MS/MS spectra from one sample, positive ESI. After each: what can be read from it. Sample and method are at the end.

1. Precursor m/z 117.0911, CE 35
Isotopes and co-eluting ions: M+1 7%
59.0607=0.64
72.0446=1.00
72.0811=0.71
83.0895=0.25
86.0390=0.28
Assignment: Ion C6H13O2+, likely [M+H]+ of C6H12O2; structure open. Much of the strong signal is not assigned to this ion. Elutes at 22.2 min.

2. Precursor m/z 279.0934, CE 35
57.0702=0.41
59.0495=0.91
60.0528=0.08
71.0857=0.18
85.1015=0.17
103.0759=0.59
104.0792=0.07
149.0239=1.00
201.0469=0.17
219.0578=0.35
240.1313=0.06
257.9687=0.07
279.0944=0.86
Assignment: Ion formula probably C18H16OP+. The spectrum may be mixed. Elutes at 22.2 min.

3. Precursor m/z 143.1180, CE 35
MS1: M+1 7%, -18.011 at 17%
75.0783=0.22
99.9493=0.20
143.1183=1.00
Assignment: Composition C7H15N2O+; not identified further. A better scan would help confirm this. Elutes at 22.3 min.

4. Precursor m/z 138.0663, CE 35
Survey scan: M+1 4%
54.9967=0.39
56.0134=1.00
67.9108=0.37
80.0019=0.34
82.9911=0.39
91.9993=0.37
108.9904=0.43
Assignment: Ion C6H8N3O+, likely [M+H]+ of C6H7N3O; structure open. Elutes at 22.3 min.

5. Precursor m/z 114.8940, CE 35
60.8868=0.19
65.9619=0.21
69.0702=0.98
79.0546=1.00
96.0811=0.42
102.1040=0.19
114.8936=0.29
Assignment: Unassigned. Elutes at 22.3 min.

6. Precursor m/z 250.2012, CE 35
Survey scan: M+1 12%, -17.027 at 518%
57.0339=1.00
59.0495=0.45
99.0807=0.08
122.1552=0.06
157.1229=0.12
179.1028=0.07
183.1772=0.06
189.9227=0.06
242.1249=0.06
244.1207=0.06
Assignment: Ion formula probably C12H28NO4+. (p = 0.67). Elutes at 22.3 min.
Candidates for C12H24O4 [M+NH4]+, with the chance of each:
  C=CCOCC(C)OCC(C)OCC(C)O 0.31
  2-[2-(2-prop-2-enoxypropoxy)propoxy]propan-1-ol, C=CCOC(C)COC(C)COC(C)CO 0.05
  none of these 0.64
Peaks:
  57.0339 = C3H5O+
  59.0495 = C3H7O+
  99.0807 = C6H11O+
  157.1229 = C9H17O2+ (loss of C3H11NO2)

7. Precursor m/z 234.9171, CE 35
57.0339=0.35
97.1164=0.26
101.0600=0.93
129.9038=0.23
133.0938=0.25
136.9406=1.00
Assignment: Losses from the precursor: H3PO4 to 136.9406. The spectrum may be mixed. Elutes at 22.3 min.

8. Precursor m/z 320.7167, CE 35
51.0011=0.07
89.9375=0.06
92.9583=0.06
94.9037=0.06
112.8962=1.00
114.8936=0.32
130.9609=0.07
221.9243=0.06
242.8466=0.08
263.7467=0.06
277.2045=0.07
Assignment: Likely inorganic or metal-containing ion. A better scan would help confirm this. (p = 0.78). Elutes at 22.3 min.

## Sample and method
Species: Vibrio cholerae
Instrument: Thermo Fusion Orbitrap
Sample: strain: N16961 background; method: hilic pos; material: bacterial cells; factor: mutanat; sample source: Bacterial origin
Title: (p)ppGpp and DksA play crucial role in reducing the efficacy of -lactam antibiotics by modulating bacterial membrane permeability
